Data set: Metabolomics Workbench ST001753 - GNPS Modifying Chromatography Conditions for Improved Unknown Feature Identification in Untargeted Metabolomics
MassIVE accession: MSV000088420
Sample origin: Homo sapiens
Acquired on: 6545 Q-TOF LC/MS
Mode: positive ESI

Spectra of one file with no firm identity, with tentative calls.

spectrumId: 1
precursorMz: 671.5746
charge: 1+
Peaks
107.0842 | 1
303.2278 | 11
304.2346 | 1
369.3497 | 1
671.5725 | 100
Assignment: A weak lead: CE 18:2, C45H76O2, [M+Na]+.
Annotated peaks: 303.2278 C18H32NaO2+; 671.5725 precursor

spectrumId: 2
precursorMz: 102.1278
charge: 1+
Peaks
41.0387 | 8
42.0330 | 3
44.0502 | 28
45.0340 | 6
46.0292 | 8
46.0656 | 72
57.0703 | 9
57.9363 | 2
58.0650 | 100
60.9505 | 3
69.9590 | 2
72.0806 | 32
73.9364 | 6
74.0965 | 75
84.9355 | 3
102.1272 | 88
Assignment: Likely Triethylamine, CCN(CC)CC (C6H15N, [M+H]+).
Chance of each structure for C6H15N [M+H]+: Triethylamine, CCN(CC)CC, p=80%; not listed, p=20%
Annotated peaks: 41.0387 C3H5+ (loss of C3H11N); 44.0502 C2H6N+ (loss of C4H10); 46.0656 C2H8N+ (loss of C4H8); 57.0703 C4H9+ (loss of C2H7N); 58.0650 C3H8N+ (loss of C3H8); 72.0806 C4H10N+ (loss of C2H6); 74.0965 C4H12N+ (loss of C2H4); 102.1272 precursor

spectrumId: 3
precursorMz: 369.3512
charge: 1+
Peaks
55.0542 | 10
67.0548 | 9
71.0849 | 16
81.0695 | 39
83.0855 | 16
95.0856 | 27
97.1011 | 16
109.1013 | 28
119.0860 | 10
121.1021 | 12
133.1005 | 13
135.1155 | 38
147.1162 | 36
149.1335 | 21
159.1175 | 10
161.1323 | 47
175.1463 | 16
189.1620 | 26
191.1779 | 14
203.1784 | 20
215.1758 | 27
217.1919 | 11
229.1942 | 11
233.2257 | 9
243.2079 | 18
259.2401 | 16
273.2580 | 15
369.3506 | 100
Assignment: Tentatively 5-beta-cholestan-3-beta,6-beta-diol, CC(C)CCCC(C)C1CCC2C3CC(O)C4CC(O)CCC4(C)C3CCC12C or a related isomer (C27H48O2, [M+H-2H2O]+).
Chance of each structure: Cholesterol, CC(C)CCCC(C)C1CCC2C3CC=C4CC(O)CCC4(C)C3CCC12C as [M+H-H2O]+, p=30%; 5-beta-cholestan-3-beta,6-beta-diol, CC(C)CCCC(C)C1CCC2C3CC(O)C4CC(O)CCC4(C)C3CCC12C as [M+H-2H2O]+, p=5%; not listed, p=65%
Annotated peaks: 55.0542 C4H7+; 67.0548 C5H7+; 71.0849 C5H11+; 81.0695 C6H9+; 83.0855 C6H11+; 95.0856 C7H11+; 97.1011 C7H13+; 109.1013 C8H13+; 119.0860 C9H11+; 133.1005 C10H13+; 147.1162 C11H15+; 161.1323 C12H17+; 203.1784 C15H23+; 229.1942 C17H25+; 233.2257 C17H29+; 273.2580 C20H33+ (loss of C7H12); 369.3506 precursor

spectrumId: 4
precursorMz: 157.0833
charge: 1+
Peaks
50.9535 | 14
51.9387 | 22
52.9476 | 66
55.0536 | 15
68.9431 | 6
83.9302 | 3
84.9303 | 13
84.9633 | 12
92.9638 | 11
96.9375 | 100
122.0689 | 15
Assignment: Reads as inorganic or metal-containing ion.

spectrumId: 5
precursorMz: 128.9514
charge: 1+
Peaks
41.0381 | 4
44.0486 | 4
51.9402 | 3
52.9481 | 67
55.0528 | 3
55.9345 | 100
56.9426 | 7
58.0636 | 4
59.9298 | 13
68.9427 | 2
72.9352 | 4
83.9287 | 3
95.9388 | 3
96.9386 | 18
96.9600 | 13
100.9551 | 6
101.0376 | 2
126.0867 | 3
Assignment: Reads as inorganic or metal-containing ion.

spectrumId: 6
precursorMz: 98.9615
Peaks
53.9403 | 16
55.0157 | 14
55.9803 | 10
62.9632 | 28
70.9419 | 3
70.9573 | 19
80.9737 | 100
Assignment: Reads as inorganic or metal-containing ion.

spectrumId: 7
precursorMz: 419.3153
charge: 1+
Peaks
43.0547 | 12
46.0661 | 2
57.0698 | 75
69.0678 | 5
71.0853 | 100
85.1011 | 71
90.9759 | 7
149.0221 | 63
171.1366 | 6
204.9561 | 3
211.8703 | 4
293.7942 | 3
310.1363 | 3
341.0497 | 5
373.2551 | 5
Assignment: Best ion formula, uncertain: C26H43O4+. This spectrum alone may not be enough to confirm it.
Annotated peaks: 43.0547 C3H7+; 57.0698 C4H9+; 71.0853 C5H11+; 85.1011 C6H13+; 149.0221 C8H5O3+; 171.1366 C10H19O2+

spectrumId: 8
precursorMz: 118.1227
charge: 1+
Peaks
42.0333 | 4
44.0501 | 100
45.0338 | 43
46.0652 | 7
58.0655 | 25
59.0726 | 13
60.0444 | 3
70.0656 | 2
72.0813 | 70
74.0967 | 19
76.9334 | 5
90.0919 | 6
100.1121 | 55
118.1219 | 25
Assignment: Likely N,N-Diethylethanolamine, CCN(CC)CCO (C6H15NO, [M+H]+).
Chance of each structure for C6H15NO [M+H]+: N,N-Diethylethanolamine, CCN(CC)CCO, p=78%; not listed, p=22%
Annotated peaks: 44.0501 C2H6N+ (loss of C4H10O); 45.0338 C2H5O+ (loss of C4H11N); 46.0652 C2H8N+ (loss of C4H8O); 58.0655 C3H8N+ (loss of C3H8O); 72.0813 C4H10N+ (loss of C2H6O); 74.0967 C4H12N+ (loss of C2H4O); 90.0919 C4H12NO+ (loss of C2H4); 100.1121 C6H14N+ (loss of H2O); 118.1219 precursor

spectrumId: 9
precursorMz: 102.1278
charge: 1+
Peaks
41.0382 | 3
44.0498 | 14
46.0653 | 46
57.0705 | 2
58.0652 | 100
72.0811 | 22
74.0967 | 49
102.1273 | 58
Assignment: Likely Triethylamine, CCN(CC)CC (C6H15N, [M+H]+). Class: Organonitrogen compounds.
Chance of each structure for C6H15N [M+H]+: Triethylamine, CCN(CC)CC, p=80%; not listed, p=20%
Annotated peaks: 44.0498 C2H6N+ (loss of C4H10); 46.0653 C2H8N+ (loss of C4H8); 58.0652 C3H8N+ (loss of C3H8); 72.0811 C4H10N+ (loss of C2H6); 74.0967 C4H12N+ (loss of C2H4); 102.1273 precursor

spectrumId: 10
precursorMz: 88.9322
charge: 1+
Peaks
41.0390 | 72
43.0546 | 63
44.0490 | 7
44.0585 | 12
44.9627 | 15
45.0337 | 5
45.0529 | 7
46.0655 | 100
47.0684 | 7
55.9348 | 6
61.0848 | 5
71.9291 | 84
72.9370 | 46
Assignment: Reads as iron adduct ion (FeHO2+).

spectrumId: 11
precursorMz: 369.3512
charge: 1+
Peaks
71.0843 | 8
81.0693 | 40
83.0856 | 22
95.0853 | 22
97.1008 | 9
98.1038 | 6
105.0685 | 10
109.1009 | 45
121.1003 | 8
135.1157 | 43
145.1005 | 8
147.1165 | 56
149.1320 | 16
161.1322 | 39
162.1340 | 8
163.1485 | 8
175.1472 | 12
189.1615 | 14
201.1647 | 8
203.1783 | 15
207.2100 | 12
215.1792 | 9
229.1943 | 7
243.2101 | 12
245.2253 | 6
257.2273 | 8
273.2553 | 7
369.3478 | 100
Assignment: Fragments with one fitting formula: 161.1322 C12H17+, 149.1320 C11H17+, 147.1165 C11H15+, 145.1005 C11H13+, 121.1003 C9H13+, 109.1009 C8H13+, 97.1008 C7H13+, 95.0853 C7H11+, 83.0856 C6H11+, 81.0693 C6H9+. No confident formula. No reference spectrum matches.

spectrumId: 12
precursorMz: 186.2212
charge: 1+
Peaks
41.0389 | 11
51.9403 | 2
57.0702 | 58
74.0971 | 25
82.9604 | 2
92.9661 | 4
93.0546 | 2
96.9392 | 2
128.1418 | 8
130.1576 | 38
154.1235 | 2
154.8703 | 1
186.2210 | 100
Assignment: Best ion formula, uncertain: C12H28N+. This spectrum alone may not be enough to confirm it.
Annotated peaks: 41.0389 C3H5+; 57.0702 C4H9+; 74.0971 C4H12N+; 186.2210 precursor

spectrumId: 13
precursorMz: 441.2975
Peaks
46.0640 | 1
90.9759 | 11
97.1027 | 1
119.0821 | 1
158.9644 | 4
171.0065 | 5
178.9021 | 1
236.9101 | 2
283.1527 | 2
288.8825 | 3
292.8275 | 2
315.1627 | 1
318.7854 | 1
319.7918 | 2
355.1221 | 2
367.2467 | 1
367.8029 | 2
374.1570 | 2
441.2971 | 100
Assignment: Best ion formula, uncertain: C26H42NaO4+. This spectrum alone may not be enough to confirm it.

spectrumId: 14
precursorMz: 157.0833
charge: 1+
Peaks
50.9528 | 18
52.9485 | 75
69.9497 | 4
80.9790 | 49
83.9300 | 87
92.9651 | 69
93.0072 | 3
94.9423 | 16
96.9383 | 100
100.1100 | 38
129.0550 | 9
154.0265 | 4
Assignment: Reads as inorganic or metal-containing ion.

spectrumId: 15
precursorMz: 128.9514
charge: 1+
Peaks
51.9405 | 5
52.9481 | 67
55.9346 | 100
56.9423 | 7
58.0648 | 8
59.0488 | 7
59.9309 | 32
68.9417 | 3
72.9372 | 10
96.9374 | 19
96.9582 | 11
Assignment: Reads as inorganic or metal-containing ion.

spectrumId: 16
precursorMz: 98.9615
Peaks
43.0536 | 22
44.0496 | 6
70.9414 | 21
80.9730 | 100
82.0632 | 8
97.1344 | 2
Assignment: Reads as inorganic or metal-containing ion.

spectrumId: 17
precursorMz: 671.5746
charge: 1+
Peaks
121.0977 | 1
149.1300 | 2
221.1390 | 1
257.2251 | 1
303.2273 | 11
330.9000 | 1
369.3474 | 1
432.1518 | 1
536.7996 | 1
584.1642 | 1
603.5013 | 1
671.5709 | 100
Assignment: A weak lead: CE 18:2, C45H76O2, [M+Na]+.

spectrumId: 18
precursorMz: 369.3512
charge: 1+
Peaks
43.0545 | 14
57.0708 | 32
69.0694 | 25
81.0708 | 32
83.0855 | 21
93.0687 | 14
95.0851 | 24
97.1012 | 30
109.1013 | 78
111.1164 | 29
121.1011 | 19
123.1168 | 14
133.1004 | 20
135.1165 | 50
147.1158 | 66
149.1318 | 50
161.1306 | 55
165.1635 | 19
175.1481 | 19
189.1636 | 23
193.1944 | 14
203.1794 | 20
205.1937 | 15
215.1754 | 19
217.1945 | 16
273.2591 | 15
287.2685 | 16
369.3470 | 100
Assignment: Fragments with one fitting formula: 165.1635 C12H21+, 149.1318 C11H17+, 147.1158 C11H15+, 135.1165 C10H15+, 133.1004 C10H13+, 123.1168 C9H15+, 121.1011 C9H13+, 111.1164 C8H15+, 109.1013 C8H13+, 97.1012 C7H13+, 95.0851 C7H11+, 83.0855 C6H11+, 69.0694 C5H9+, 43.0545 C3H7+. No confident formula. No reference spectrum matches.

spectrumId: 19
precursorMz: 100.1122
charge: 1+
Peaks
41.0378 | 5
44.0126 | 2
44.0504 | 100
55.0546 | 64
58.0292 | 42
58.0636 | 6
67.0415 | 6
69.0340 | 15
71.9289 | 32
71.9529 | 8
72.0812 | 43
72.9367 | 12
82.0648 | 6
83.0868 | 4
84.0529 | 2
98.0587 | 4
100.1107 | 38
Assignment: Best ion formula, uncertain: C6H14N+. This spectrum alone may not be enough to confirm it.
Chance of each structure for C6H13N [M+H]+: CC1CCCCN1, p=9%; Cyclohexylamine, NC1CCCCC1, p=5%; not listed, p=86%
Annotated peaks: 41.0378 C3H5+ (loss of C3H9N); 44.0504 C2H6N+ (loss of C4H8); 55.0546 C4H7+ (loss of C2H7N); 72.0812 C4H10N+ (loss of C2H4); 100.1107 precursor
